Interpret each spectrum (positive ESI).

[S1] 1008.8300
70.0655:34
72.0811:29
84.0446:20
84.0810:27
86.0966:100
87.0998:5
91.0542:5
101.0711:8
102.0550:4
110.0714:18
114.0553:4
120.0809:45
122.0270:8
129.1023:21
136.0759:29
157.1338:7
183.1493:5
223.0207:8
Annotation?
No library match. No formula scored well. Fragments with one fitting formula: 120.0809 C8H10N+, 86.0966 C5H12N+, 70.0655 C4H8N+. Retention 298 s.

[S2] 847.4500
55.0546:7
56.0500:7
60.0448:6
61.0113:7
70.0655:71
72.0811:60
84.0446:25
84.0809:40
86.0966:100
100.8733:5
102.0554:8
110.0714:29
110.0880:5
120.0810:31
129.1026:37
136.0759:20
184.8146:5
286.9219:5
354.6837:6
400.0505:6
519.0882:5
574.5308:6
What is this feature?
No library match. No formula scored well. Fragments with one fitting formula: 86.0966 C5H12N+, 72.0811 C4H10N+, 70.0655 C4H8N+. Retention 284 s.

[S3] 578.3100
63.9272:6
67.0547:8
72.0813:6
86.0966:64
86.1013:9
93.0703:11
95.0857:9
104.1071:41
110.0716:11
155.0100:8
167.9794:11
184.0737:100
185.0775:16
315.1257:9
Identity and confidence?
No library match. No formula scored well. Fragments with one fitting formula: 104.1071 C5H14NO+, 93.0703 C7H9+, 86.0966 C5H12N+. Retention 279 s.

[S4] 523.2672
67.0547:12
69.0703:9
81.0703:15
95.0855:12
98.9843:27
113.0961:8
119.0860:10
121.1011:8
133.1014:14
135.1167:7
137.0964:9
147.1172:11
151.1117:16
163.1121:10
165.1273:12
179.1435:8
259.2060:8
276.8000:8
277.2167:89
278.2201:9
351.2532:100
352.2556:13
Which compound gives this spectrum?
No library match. Candidate ion formulas, none certain: C29H40NaO7+ (92% of fragment height). Fragments with one fitting formula: 151.1117 C10H15O+, 133.1014 C10H13+, 81.0703 C6H9+. Retention 230 s.

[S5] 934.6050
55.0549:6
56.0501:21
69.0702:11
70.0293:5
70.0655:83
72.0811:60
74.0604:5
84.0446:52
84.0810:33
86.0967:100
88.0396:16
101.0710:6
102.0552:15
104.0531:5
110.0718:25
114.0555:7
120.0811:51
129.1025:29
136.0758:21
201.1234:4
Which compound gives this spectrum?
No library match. No formula scored well. Fragments with one fitting formula: 86.0967 C5H12N+, 72.0811 C4H10N+, 70.0655 C4H8N+. Retention 283 s.

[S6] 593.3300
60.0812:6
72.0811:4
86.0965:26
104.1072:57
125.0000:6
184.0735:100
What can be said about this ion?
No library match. No formula scored well. Fragments with one fitting formula: 104.1072 C5H14NO+, 86.0965 C5H12N+, 60.0812 C3H10N+. Retention 273 s.

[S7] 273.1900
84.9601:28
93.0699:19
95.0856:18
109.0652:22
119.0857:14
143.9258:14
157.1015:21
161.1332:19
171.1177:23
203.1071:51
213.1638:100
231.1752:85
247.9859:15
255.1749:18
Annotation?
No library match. No formula scored well. Fragments with one fitting formula: 95.0856 C7H11+. Retention 288 s.

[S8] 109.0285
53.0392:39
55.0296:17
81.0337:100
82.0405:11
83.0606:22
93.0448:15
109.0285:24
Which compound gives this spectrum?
Composition C6H5O2+; not identified further. This scan alone may not settle the call. Confidence 0.98. Retention 20 s.
Chance of each structure: 0.24 1,4-benzoquinone, O=C1C=CC(=O)C=C1 as [M+H]+; 0.09 5-Hydroxymethyl-2-furancarboxaldehyde, O=Cc1ccc(CO)o1 as [M+H-H2O]+; 0.05 1,2-Benzoquinone, O=C1C=CC=CC1=O as [M+H]+; 0.62 other

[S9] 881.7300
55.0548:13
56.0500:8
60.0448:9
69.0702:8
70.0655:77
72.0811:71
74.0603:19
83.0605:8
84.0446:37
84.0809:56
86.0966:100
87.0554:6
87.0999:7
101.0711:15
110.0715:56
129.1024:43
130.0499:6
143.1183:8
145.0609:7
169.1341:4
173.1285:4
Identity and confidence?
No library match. No formula scored well. Fragments with one fitting formula: 86.0966 C5H12N+, 72.0811 C4H10N+, 70.0655 C4H8N+. Retention 205 s.

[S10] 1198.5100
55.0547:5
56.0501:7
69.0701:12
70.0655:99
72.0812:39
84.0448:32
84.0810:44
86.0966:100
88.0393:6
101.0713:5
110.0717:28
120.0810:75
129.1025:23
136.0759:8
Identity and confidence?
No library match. No formula scored well. Fragments with one fitting formula: 120.0810 C8H10N+, 86.0966 C5H12N+, 70.0655 C4H8N+. Retention 287 s.

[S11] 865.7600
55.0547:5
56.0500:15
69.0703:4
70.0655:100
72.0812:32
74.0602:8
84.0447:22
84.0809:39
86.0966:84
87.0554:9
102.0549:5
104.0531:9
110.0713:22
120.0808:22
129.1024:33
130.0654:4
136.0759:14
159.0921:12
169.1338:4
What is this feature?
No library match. No formula scored well. Fragments with one fitting formula: 86.0966 C5H12N+, 84.0809 C5H10N+, 70.0655 C4H8N+. Retention 273 s.

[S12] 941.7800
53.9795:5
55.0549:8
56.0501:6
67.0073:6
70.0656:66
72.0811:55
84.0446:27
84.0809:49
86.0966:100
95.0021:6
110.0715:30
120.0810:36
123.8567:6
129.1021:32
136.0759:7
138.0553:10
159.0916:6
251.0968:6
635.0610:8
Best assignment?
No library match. No formula scored well. Fragments with one fitting formula: 86.0966 C5H12N+, 72.0811 C4H10N+, 70.0656 C4H8N+. Retention 305 s.

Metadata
Source: Mus musculus
MS platform: Q Exactive
Preparation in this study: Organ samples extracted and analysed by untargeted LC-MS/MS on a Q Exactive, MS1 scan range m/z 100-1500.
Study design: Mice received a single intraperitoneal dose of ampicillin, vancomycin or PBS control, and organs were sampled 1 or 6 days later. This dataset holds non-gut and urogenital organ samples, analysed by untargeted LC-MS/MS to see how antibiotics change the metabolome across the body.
Sample metadata: sex: female
Dataset: ABX 3D Mouse Plates 22-28
Repository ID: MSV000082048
